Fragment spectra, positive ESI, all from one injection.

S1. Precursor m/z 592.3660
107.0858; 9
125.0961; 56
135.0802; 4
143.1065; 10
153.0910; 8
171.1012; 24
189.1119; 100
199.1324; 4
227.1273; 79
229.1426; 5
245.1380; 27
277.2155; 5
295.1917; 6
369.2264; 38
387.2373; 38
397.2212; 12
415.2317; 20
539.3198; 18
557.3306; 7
Low-mass fragments fit 171.1012 C9H15O3+, 143.1065 C8H15O2+, 125.0961 C8H13O+, 107.0858 C8H11+. No formula scored well. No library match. RT = 283 s

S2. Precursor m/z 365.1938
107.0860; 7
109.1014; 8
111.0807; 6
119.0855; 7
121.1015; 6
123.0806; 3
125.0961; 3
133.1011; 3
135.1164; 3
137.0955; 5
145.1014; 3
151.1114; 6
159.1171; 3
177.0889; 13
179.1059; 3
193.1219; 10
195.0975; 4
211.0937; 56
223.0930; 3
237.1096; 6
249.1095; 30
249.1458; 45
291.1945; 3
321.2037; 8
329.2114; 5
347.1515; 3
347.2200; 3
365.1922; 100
Low-mass fragments fit 159.1171 C12H15+, 151.1114 C10H15O+, 145.1014 C11H13+, 135.1164 C10H15+, 133.1011 C10H13+, 125.0961 C8H13O+, 123.0806 C8H11O+, 119.0855 C9H11+, 111.0807 C7H11O+, 109.1014 C8H13+, 107.0860 C8H11+. No formula scored well. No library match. RT = 283 s

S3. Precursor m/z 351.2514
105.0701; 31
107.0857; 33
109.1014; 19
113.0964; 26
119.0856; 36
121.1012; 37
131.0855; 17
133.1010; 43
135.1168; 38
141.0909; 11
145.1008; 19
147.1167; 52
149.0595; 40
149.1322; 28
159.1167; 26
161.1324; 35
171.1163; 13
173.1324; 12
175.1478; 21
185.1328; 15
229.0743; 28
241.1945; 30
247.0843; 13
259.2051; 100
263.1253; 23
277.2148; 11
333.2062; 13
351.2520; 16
Low-mass fragments fit 173.1324 C13H17+, 161.1324 C12H17+, 159.1167 C12H15+, 149.1322 C11H17+, 147.1167 C11H15+, 145.1008 C11H13+, 141.0909 C8H13O2+, 135.1168 C10H15+, 133.1010 C10H13+, 131.0855 C10H11+, 119.0856 C9H11+, 113.0964 C7H13O+, 109.1014 C8H13+, 107.0857 C8H11+, 105.0701 C8H9+. No formula scored well. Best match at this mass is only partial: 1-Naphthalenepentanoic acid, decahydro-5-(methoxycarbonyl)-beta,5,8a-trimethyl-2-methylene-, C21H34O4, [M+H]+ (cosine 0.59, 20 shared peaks). RT = 283 s

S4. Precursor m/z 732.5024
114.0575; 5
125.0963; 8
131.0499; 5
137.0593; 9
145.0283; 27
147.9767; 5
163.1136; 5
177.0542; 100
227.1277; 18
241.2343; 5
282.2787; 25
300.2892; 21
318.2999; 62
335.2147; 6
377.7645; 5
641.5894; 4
Low-mass fragments fit 125.0963 C8H13O+. No formula scored well. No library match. RT = 283 s

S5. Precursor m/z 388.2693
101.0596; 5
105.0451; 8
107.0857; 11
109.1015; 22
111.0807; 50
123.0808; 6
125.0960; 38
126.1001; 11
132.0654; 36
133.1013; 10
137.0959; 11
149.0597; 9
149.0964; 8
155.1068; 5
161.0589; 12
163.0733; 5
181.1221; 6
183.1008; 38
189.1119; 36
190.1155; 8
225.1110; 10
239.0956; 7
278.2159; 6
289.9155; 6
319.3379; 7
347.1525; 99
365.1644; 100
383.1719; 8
Low-mass fragments fit 155.1068 C9H15O2+, 149.0964 C10H13O+, 137.0959 C9H13O+, 133.1013 C10H13+, 132.0654 C5H10NO3+, 125.0960 C8H13O+, 123.0808 C8H11O+, 111.0807 C7H11O+, 109.1015 C8H13+, 107.0857 C8H11+, 105.0451 C6H5N2+, 101.0596 C5H9O2+. No formula scored well. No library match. RT = 283 s

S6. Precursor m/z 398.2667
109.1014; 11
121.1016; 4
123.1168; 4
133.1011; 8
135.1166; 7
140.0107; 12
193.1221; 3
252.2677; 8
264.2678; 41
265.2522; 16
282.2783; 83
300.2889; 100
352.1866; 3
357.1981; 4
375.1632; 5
Low-mass fragments fit 135.1166 C10H15+, 133.1011 C10H13+, 109.1014 C8H13+. No formula scored well. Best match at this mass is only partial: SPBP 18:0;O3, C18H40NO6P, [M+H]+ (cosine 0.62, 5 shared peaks). RT = 284 s

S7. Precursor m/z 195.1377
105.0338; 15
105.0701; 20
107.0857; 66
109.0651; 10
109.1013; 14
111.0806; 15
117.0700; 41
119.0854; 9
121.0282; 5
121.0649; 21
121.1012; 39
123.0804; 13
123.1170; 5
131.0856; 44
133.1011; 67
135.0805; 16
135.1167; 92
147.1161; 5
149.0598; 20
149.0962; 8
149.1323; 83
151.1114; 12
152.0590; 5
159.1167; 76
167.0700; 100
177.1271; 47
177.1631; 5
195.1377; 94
Low-mass fragments fit 151.1114 C10H15O+, 149.1323 C11H17+, 149.0962 C10H13O+, 147.1161 C11H15+, 135.1167 C10H15+, 135.0805 C9H11O+, 133.1011 C10H13+, 123.1170 C9H15+, 123.0804 C8H11O+, 121.0649 C8H9O+, 119.0854 C9H11+, 111.0806 C7H11O+, 109.1013 C8H13+, 109.0651 C7H9O+, 107.0857 C8H11+, 105.0701 C8H9+. No formula scored well. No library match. RT = 285 s

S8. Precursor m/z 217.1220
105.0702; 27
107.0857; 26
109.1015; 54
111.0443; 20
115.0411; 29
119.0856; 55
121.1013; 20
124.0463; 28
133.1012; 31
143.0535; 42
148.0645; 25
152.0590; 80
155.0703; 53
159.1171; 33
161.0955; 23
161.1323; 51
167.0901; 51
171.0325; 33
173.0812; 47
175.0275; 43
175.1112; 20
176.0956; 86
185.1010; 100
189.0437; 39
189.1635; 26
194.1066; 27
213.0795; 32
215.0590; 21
Low-mass fragments fit 161.1323 C12H17+, 159.1171 C12H15+, 133.1012 C10H13+, 119.0856 C9H11+, 111.0443 C6H7O2+, 109.1015 C8H13+, 107.0857 C8H11+, 105.0702 C8H9+. No formula scored well. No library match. RT = 286 s

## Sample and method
The study covers: Homo sapiens, Felis catus
Acquired on: qExactive
Preparation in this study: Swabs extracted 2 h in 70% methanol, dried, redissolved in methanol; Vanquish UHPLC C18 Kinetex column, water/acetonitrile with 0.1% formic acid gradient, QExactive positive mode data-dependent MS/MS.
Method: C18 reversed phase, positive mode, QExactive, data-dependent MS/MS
Extract: 70% methanol swab extract
Project: Fermentation Festival Samples GNPS
Tags: Fermentation
